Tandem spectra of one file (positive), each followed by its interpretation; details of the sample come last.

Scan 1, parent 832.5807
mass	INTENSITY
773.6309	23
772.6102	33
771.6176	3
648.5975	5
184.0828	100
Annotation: Best ion formula, uncertain: C48H83NO8P+. A better scan would help confirm this. RT = 18.8 min

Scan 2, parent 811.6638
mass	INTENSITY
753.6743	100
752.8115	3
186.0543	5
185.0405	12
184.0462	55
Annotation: Probably SM 42:3;O2, C47H91N2O6P, as [M+H]+. A better scan would help confirm this. RT = 19.4 min.
Peaks:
- 186.0543: C11H8NO2+

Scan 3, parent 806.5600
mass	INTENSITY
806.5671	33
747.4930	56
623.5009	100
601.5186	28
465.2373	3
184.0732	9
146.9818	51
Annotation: Best ion formula, uncertain: C44H82NNaO8P+. Likely class: Glycerophospholipids. A better scan would help confirm this. RT = 19.2 min.
Peaks:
- 806.5671: C44H82NNaO8P+ precursor
- 747.4930: C41H73NaO8P+
- 146.9818: C2H5NaO4P+

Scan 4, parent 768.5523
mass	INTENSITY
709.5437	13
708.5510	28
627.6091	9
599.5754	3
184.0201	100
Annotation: Best ion formula, uncertain: C43H79NO8P+. RT = 17.9 min

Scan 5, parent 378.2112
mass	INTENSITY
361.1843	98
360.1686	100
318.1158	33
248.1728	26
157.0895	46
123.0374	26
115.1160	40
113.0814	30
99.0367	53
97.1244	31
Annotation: Mass differences fit NH3 to 361.1843. Fragments with one fitting formula: 113.0814 C4H9N4+. RT = 17.9 min

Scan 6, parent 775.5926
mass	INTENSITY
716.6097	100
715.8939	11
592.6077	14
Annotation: Best ion formula, uncertain: C42H84N2O8P+. A better scan would help confirm this. RT = 19.5 min

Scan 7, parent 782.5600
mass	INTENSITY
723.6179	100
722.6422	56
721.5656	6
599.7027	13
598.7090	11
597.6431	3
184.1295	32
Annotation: Composition C42H82NNaO8P+; not identified further. A better scan would help confirm this. Some main peaks are unassigned, so the spectrum may be mixed. RT = 19.1 min

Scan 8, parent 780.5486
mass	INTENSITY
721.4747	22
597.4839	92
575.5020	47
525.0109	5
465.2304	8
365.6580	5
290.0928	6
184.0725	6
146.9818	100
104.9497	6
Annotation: Ion C42H80NNaO8P+, likely [M+Na]+ of C42H80NO8P; structure open. RT = 19.1 min.
Peaks:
- 721.4747: C39H71NaO8P+
- 146.9818: C2H5NaO4P+

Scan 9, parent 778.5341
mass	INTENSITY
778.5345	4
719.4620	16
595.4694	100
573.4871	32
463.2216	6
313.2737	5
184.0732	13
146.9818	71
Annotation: Best ion formula, uncertain: C42H78NNaO8P+. RT = 18.0 min.
Peaks:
- 778.5345: C42H78NNaO8P+ precursor
- 719.4620: C39H69NaO8P+
- 463.2216: C23H37NaO6P+
- 313.2737: C19H37O3+
- 146.9818: C2H5NaO4P+

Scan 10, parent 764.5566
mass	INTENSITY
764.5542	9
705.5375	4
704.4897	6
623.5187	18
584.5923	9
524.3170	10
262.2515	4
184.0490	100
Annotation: Probably PC O-36:6, C44H78NO7P, as [M+H]+. A better scan would help confirm this. RT = 18.5 min

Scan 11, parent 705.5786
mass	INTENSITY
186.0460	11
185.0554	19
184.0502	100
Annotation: Best ion formula, uncertain: C40H82O7P+. A better scan would help confirm this. RT = 18.4 min

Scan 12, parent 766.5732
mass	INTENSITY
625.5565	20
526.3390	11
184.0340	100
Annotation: Best ion formula, uncertain: C44H81NO7P+. A better scan would help confirm this. Some main peaks are unassigned, so the spectrum may be mixed. RT = 19.7 min

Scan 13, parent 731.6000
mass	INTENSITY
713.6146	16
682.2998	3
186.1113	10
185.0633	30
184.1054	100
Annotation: Best ion formula, uncertain: C41H84N2O6P+. A better scan would help confirm this. Some main peaks are unassigned, so the spectrum may be mixed. RT = 18.7 min

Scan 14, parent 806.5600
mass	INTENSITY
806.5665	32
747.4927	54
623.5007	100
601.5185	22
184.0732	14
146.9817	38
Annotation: Probably PC 36:3, C44H82NO8P, as [M+Na]+. A better scan would help confirm this. RT = 19.8 min.
Peaks:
- 806.5665: C44H82NNaO8P+ precursor
- 747.4927: C41H73NaO8P+
- 146.9817: C2H5NaO4P+

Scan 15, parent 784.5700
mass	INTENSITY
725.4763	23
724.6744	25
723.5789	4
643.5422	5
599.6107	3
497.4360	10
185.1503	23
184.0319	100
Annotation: Best ion formula, uncertain: C44H81NO8P+. What was isolated is the M+2 isotope of that ion. RT = 19.0 min

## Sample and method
Acquired on: LTQ Velos ETD
Run type: pooled QC
Method: LC-MS/MS lipidomics, positive mode
Study: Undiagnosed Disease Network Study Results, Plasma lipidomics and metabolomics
